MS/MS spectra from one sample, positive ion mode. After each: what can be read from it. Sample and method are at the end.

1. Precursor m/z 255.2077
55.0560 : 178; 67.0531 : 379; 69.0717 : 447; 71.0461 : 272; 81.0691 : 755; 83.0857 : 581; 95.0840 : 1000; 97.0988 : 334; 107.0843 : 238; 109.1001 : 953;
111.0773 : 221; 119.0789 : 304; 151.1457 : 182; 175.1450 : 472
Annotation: Small ions: 83.0857 C6H11+. Formula: undetermined. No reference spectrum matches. Observed at 21.3 min.

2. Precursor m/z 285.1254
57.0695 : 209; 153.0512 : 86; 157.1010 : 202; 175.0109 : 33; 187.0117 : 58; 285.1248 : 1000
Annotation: Small ions: 157.1010 C12H13+, 57.0695 C4H9+. Formula: undetermined. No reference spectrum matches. Observed at 22.9 min.

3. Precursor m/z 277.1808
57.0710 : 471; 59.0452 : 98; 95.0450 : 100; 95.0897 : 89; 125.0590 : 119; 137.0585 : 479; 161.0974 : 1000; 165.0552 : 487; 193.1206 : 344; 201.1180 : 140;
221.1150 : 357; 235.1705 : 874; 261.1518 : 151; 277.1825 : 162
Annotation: Composition C17H25O3+; not identified further. (p = 0.97). Observed at 26.9 min.
Peaks: 277.1825: C17H25O3+ precursor | 235.1705: C15H23O2+ (C2H2O lost) | 221.1150: C13H17O3+ (C4H8 lost) | 193.1206: C12H17O2+ (C5H8O lost) | 165.0552: C9H9O3+ | 137.0585: C8H9O2+ | 125.0590: C7H9O2+

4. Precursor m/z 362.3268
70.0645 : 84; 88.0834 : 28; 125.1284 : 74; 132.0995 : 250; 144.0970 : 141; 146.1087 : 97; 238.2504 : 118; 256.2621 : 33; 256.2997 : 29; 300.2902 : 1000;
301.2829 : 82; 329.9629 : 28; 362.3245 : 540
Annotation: Ion formula probably C20H44NO4+. (p = 0.61). Observed at 25.2 min.
Peaks: 362.3245: C20H44NO4+ precursor | 300.2902: C18H38NO2+ (C2H6O2 lost) | 70.0645: C4H8N+
Candidates, with the chance of each: CCCCCCCCCCCCN(CCOCCO)CCOCCO as [M+H]+, p=16% | 2-dodecoxyethyl-tris(2-hydroxyethyl)azanium, CCCCCCCCCCCCOCC[N+](CCO)(CCO)CCO as [M]+, p=9% | CC(C)CCCCCCCCCCOCCC[N+]([O-])(CCO)CCO as [M+H]+, p=8% | N,N-bis(2-hydroxyethyl)-3-tridecoxypropan-1-amine oxide, CCCCCCCCCCCCCOCCC[N+]([O-])(CCO)CCO as [M+H]+, p=6% | other, p=61%

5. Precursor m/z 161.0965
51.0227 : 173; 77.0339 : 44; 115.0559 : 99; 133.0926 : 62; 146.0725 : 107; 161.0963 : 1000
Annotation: C11H13O+; most likely C11H12O as [M+H]+. No structure assigned. (p = 0.73). Observed at 27.0 min.
Peaks: 161.0963: C11H13O+ precursor | 146.0725: C10H10O+• | 51.0227: C4H3+
Candidates for C11H12O [M+H]+, with the chance of each: 2,3,5-trimethyl-1-benzofuran, Cc1ccc2oc(C)c(C)c2c1, p=9% | 3,4,6-trimethyl-1-benzofuran, Cc1cc(C)c2c(C)coc2c1, p=8% | Cc1cc2c(c(O)c1C)C=CC2 (in silico), p=7% | other, p=76%

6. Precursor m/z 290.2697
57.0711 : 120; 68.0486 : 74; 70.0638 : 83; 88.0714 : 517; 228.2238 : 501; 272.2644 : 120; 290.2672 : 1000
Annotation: Ion formula probably C16H36NO3+. This spectrum alone may not be enough to confirm it. Some main peaks are unassigned, so the spectrum may be mixed. Observed at 20.3 min.

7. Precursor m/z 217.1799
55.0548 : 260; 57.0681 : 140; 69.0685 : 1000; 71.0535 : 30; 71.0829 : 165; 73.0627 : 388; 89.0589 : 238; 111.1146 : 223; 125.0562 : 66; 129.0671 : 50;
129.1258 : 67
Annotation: Ion formula probably C12H25O3+. This scan alone may not settle the call. Observed at 24.7 min.

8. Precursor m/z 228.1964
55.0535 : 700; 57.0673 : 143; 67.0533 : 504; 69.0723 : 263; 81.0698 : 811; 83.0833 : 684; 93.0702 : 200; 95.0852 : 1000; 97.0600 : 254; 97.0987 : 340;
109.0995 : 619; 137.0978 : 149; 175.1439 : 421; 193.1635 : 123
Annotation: Composition C13H26NO2+; not identified further. Class: Fatty Acyls. This scan alone may not settle the call. (p = 0.98). Observed at 21.9 min.
Peaks: 95.0852: C7H11+ | 93.0702: C7H9+ | 81.0698: C6H9+ | 67.0533: C5H7+ | 55.0535: C4H7+

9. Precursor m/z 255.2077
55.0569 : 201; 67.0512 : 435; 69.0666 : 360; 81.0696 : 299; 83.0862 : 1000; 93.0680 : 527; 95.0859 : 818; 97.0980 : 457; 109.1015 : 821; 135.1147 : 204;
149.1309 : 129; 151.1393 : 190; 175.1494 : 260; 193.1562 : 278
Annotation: Small ions: 109.1015 C8H13+, 95.0859 C7H11+, 83.0862 C6H11+, 81.0696 C6H9+. Ranked ion formulas (unconfirmed): C14H27N2O2+ 0.22. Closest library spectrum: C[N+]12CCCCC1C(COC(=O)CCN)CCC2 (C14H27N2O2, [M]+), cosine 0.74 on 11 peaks; too weak to name it. Observed at 21.1 min.

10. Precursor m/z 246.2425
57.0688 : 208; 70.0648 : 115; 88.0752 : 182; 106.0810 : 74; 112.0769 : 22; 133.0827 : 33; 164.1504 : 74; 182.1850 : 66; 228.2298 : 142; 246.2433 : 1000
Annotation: Ion formula probably C14H32NO2+. This spectrum alone may not be enough to confirm it. (p = 0.58). Observed at 20.2 min.
Peaks: 246.2433: C14H32NO2+ precursor | 57.0688: C4H9+

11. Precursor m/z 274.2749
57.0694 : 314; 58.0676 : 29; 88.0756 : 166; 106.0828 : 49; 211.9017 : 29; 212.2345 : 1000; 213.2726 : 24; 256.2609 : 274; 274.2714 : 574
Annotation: Composition C16H36NO2+; not identified further. This scan alone may not settle the call. Observed at 25.0 min.

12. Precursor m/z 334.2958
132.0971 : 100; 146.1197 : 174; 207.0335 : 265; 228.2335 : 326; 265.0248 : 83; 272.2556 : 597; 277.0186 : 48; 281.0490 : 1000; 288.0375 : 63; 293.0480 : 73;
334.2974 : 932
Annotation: Reads as siloxane background ion. (p = 0.95). Observed at 21.1 min.

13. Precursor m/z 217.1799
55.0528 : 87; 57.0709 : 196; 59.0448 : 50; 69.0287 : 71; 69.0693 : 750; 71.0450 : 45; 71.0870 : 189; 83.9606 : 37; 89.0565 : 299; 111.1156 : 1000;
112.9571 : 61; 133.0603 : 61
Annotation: C12H25O3+; most likely C12H24O3 as [M+H]+. No structure assigned. This scan alone may not settle the call. (p = 0.88). Observed at 24.9 min.
Peaks: 111.1156: C8H15+ | 69.0693: C5H9+ | 57.0709: C4H9+
Candidates for C12H24O3 [M+H]+, with the chance of each: CC(C)C(=O)OCC(C)(C)C(O)C(C)C, p=15% | (1-hydroxy-2,2,4-trimethylpentan-3-yl) 2-methylpropanoate, CC(C)C(=O)OC(C(C)C)C(C)(C)CO, p=4% | other, p=81%

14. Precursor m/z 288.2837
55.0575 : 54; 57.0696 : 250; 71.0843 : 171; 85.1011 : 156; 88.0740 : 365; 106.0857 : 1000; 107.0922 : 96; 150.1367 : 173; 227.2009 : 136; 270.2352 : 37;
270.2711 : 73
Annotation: Small ions: 85.1011 C6H13+, 71.0843 C5H11+, 57.0696 C4H9+. Formula: undetermined. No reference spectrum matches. Observed at 25.5 min.

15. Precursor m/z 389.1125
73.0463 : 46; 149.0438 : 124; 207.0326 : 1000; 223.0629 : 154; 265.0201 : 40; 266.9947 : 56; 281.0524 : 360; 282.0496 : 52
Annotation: Reads as siloxane background ion. (p = 0.95). Observed at 27.0 min.

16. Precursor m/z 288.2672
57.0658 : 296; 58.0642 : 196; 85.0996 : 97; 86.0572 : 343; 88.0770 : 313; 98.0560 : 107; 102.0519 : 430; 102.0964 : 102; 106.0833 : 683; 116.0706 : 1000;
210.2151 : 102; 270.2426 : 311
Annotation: Small ions: 58.0642 C3H8N+. Formula: undetermined. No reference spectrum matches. Observed at 25.3 min.

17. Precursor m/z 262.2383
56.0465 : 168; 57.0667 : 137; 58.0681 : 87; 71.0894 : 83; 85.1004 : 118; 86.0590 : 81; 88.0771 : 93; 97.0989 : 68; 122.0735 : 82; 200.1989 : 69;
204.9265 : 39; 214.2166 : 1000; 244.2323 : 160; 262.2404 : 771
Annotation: Small ions: 85.1004 C6H13+. Ranked ion formulas (unconfirmed): C14H32NO3+ 0.34. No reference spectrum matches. Observed at 20.8 min.

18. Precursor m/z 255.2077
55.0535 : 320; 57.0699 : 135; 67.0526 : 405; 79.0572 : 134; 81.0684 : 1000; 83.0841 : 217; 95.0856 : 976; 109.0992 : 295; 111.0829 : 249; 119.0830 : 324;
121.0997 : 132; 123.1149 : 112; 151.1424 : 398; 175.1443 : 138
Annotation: Small ions: 95.0856 C7H11+, 83.0841 C6H11+, 57.0699 C4H9+, 55.0535 C4H7+. Formula: undetermined. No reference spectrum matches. Observed at 21.5 min.

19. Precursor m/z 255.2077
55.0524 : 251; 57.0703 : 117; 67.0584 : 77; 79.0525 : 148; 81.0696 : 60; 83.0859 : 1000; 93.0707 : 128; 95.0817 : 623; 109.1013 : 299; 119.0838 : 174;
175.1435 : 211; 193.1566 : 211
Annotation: Ion formula probably C14H27N2O2+. (p = 0.84). Observed at 21.1 min.
Peaks: 175.1435: C8H19N2O2+ (C6H8 lost) | 109.1013: C8H13+ | 93.0707: C7H9+ | 83.0859: C6H11+ | 81.0696: C6H9+ | 57.0703: C4H9+

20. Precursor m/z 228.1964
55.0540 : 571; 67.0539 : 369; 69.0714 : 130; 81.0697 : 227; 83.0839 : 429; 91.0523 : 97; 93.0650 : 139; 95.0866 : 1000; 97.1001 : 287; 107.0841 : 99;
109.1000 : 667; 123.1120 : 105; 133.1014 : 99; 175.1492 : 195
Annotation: Composition C13H26NO2+; not identified further. (p = 1.00). Observed at 22.1 min.
Peaks: 133.1014: C10H13+ (C3H13NO2 lost) | 109.1000: C8H13+ | 107.0841: C8H11+ | 97.1001: C7H13+ | 81.0697: C6H9+ | 67.0539: C5H7+ | 55.0540: C4H7+

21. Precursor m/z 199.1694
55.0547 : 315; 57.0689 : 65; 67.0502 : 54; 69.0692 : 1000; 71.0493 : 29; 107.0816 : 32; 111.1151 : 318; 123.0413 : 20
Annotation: C12H23O2+; most likely C12H22O2 as [M+H]+. No structure assigned. (p = 0.87). Observed at 25.1 min.
Peaks: 69.0692: C5H9+ | 57.0689: C4H9+ | 55.0547: C4H7+

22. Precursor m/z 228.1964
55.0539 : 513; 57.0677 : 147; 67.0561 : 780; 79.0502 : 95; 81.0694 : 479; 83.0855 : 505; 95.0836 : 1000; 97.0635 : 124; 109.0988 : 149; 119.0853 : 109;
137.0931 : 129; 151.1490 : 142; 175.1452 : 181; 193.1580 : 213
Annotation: Composition C13H26NO2+; not identified further. This scan alone may not settle the call. Some main peaks are unassigned, so the spectrum may be mixed. Observed at 22.3 min.

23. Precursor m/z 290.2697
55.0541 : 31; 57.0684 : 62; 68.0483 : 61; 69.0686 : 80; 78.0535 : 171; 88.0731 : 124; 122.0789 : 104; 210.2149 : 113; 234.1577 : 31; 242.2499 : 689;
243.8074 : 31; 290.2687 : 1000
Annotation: Composition C16H36NO3+; not identified further. This scan alone may not settle the call. Observed at 25.0 min.

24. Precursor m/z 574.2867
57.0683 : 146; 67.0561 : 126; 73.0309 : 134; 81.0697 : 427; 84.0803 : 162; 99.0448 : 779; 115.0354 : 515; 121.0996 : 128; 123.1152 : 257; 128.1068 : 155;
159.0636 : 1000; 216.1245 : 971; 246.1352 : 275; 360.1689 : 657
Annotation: Ion formula probably C27H44NO12+. This scan alone may not settle the call. Observed at 16.8 min.

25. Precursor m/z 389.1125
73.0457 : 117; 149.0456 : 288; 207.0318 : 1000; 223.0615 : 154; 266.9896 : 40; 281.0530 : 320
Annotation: Reads as siloxane background ion. (p = 0.95). Observed at 27.0 min.

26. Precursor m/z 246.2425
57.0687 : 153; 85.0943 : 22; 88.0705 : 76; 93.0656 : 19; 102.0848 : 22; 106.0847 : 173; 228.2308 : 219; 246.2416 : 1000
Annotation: Ion formula probably C14H32NO2+. This spectrum alone may not be enough to confirm it. (p = 0.62). Observed at 20.2 min.
Peaks: 246.2416: C14H32NO2+ precursor | 228.2308: C14H30NO+ (H2O lost) | 57.0687: C4H9+

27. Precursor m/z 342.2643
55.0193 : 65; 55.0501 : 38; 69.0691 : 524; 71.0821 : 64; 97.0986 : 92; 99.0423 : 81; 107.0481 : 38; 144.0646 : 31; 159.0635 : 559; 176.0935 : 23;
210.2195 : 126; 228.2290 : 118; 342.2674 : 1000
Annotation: Neutral losses: C5H8O4 to 210.2195. Small ions: 69.0691 C5H9+. Formula: undetermined. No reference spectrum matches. Observed at 18.9 min.

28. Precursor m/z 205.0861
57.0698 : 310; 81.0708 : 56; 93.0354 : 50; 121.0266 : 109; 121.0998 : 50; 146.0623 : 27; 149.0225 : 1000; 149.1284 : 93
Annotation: [M+H-H2O]+ of C12H14O4; best candidate, uncertain: Monobutyl phthalate, CCCCOC(=O)c1ccccc1C(=O)O. Class: Benzene and substituted derivatives. (p = 0.55). Observed at 27.1 min.
Peaks: 149.0225: C8H5O3+ (C4H8 lost) | 121.0998: C9H13+ (C3O3 lost) | 81.0708: C6H9+ | 57.0698: C4H9+
Candidates for C12H14O4 [M+H-H2O]+, with the chance of each: Monobutyl phthalate, CCCCOC(=O)c1ccccc1C(=O)O, p=55% | other, p=45%

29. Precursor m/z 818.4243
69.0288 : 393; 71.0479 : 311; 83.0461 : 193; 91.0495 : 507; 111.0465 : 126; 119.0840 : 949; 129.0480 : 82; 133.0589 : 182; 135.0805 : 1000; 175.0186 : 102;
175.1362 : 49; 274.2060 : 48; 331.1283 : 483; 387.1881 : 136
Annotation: Ion formula probably C46H56N7O7+. This scan alone may not settle the call. (p = 0.69). Observed at 25.4 min.
Peaks: 135.0805: C9H11O+ | 91.0495: C2H7N2O2+

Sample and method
MS platform: 6530A Q-TOF LC/MS
Run type: blank
Dataset: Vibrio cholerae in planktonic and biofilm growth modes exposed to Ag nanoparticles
